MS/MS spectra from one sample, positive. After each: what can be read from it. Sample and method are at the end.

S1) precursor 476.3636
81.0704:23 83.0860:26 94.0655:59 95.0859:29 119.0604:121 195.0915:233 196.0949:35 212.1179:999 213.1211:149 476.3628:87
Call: Ion formula probably C31H46N3O+. (p = 0.58). RT = 3418 s.
Assigned peaks: 476.3628 precursor; 212.1179 C13H14N3+; 195.0915 C13H11N2+; 119.0604 C7H7N2+; 94.0655 C6H8N+

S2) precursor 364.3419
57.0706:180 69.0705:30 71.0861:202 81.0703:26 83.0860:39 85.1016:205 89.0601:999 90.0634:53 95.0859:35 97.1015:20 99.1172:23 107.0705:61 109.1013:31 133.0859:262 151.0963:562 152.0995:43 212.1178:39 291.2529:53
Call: [M+NH4]+ of C20H42O4; a weak lead is 2-[2-(2-tetradecoxyethoxy)ethoxy]ethanol, CCCCCCCCCCCCCCOCCOCCOCCO or something close to it. Class: Organooxygen compounds. (p = 0.58). RT = 3418 s.
Assigned peaks: 291.2529 C16H35O4+ (C4H11N lost); 151.0963 C6H15O4+; 107.0705 C4H11O3+; 85.1016 C6H13+; 71.0861 C5H11+; 57.0706 C4H9+
Possible structures for C20H42O4 [M+NH4]+ (probability): 2-[2-(2-tetradecoxyethoxy)ethoxy]ethanol, CCCCCCCCCCCCCCOCCOCCOCCO: 0.58; something else: 0.42

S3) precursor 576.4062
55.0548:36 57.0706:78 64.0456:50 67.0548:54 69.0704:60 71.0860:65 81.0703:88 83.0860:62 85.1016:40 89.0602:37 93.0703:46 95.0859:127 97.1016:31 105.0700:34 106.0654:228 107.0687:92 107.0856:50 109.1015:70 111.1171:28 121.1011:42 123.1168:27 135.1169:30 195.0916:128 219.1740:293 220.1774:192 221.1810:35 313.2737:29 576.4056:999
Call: By mass alone: 135.1169 C10H15+, 123.1168 C9H15+, 121.1011 C9H13+, 111.1171 C8H15+, 109.1015 C8H13+, 107.0856 C8H11+, 106.0654 C7H8N+, 105.0700 C8H9+, 97.1016 C7H13+, 95.0859 C7H11+, 93.0703 C7H9+, 89.0602 C4H9O2+, 85.1016 C6H13+, 83.0860 C6H11+, 81.0703 C6H9+, 71.0860 C5H11+, 69.0704 C5H9+. Formula: undetermined. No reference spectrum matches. RT = 3418 s

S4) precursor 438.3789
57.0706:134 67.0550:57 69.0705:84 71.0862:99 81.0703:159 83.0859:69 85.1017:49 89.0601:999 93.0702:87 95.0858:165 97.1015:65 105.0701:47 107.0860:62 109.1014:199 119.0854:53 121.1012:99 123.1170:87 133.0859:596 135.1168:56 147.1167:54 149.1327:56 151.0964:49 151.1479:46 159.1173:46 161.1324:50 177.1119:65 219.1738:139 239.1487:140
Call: Ion formula probably C23H52NO6+. (p = 0.58). RT = 3418 s.
Assigned peaks: 239.1487 C10H23O6+; 219.1738 C15H23O+; 161.1324 C12H17+; 159.1173 C12H15+; 151.1479 C11H19+; 151.0964 C6H15O4+; 149.1327 C11H17+; 147.1167 C11H15+; 135.1168 C10H15+; 123.1170 C9H15+; 121.1012 C9H13+; 119.0854 C9H11+; 109.1014 C8H13+; 107.0860 C8H11+; 105.0701 C8H9+; 97.1015 C7H13+; 95.0858 C7H11+; 93.0702 C7H9+; 85.1017 C6H13+; 83.0859 C6H11+; 81.0703 C6H9+; 71.0862 C5H11+; 69.0705 C5H9+; 67.0550 C5H7+; 57.0706 C4H9+
Possible structures for C23H48O6 [M+NH4]+ (probability): 2-[2-[2-[2-(2-tridecoxyethoxy)ethoxy]ethoxy]ethoxy]ethanol, CCCCCCCCCCCCCOCCOCCOCCOCCOCCO: 0.20; CCCCCCCCC(CCCC)OCCOCCOCCOCCOCCO: 0.05; CCCCCCCC(CCCCC)OCCOCCOCCOCCOCCO: 0.04; something else: 0.71

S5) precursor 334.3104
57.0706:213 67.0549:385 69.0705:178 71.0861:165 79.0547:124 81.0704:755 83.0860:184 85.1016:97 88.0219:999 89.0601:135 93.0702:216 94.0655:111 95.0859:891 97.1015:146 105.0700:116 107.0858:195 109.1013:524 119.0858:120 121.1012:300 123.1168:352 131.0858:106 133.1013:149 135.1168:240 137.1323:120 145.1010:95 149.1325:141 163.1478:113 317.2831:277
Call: The ion is C22H40NO+. (p = 1.00). RT = 3418 s.
Assigned peaks: 163.1478 C12H19+; 149.1325 C11H17+; 145.1010 C11H13+; 137.1323 C10H17+; 135.1168 C10H15+; 133.1013 C10H13+; 131.0858 C10H11+; 123.1168 C9H15+; 121.1012 C9H13+; 119.0858 C9H11+; 109.1013 C8H13+; 107.0858 C8H11+; 105.0700 C8H9+; 97.1015 C7H13+; 95.0859 C7H11+; 94.0655 C6H8N+; 93.0702 C7H9+; 85.1016 C6H13+; 83.0860 C6H11+; 81.0704 C6H9+; 79.0547 C6H7+; 71.0861 C5H11+; 69.0705 C5H9+; 67.0549 C5H7+; 57.0706 C4H9+

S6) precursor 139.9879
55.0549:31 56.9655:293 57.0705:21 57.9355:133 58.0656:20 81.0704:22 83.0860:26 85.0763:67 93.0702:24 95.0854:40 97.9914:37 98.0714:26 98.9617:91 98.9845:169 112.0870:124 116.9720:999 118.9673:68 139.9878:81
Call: Likely inorganic or metal-containing ion. A better scan would help confirm this. (p = 0.78). RT = 3417 s

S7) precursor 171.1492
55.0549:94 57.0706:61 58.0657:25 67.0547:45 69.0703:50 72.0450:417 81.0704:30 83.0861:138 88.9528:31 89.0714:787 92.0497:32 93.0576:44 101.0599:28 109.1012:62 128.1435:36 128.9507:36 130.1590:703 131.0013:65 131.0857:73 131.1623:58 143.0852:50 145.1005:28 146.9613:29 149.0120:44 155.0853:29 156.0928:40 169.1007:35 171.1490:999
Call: [M+H]+ of C9H18N2O; best candidate, uncertain: 3-Cyclohexyl-1,1-dimethylurea, CN(C)C(=O)NC1CCCCC1. (p = 0.51). RT = 3418 s.
Assigned peaks: 171.1490 precursor; 128.1435 C8H18N+ (HNCO lost); 109.1012 C8H13+ (CH6N2O lost); 92.0497 C6H6N+ (C3H13NO lost); 89.0714 C3H9N2O+ (C6H10 lost); 83.0861 C6H11+ (C3H8N2O lost); 72.0450 C3H6NO+ (C6H13N lost); 69.0703 C5H9+; 67.0547 C5H7+; 57.0706 C4H9+; 55.0549 C4H7+
Possible structures for C9H18N2O [M+H]+ (probability): 3-Cyclohexyl-1,1-dimethylurea, CN(C)C(=O)NC1CCCCC1: 0.51; something else: 0.49

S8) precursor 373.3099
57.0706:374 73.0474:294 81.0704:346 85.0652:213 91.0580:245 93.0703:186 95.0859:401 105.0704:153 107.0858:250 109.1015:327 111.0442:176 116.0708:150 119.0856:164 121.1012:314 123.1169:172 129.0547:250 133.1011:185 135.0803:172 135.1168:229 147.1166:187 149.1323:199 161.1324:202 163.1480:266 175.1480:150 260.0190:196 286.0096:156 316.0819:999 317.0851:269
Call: Likely formula C25H40O2 ([M+H]+, ion C25H41O2+). (p = 0.79). RT = 3417 s.
Assigned peaks: 175.1480 C13H19+; 163.1480 C12H19+; 161.1324 C12H17+; 149.1323 C11H17+; 147.1166 C11H15+; 135.1168 C10H15+; 135.0803 C9H11O+; 133.1011 C10H13+; 123.1169 C9H15+; 121.1012 C9H13+; 119.0856 C9H11+; 111.0442 C6H7O2+; 109.1015 C8H13+; 107.0858 C8H11+; 105.0704 C8H9+; 95.0859 C7H11+; 93.0703 C7H9+; 85.0652 C5H9O+; 81.0704 C6H9+; 57.0706 C4H9+

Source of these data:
Organism: Nelumbo nucifera
Mass spectrometer: Q Exactive
Study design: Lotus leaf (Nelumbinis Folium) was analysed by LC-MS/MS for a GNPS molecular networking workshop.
Run details: material: leaf; method: Q Exactive
Study: Workshop molecular network
Repository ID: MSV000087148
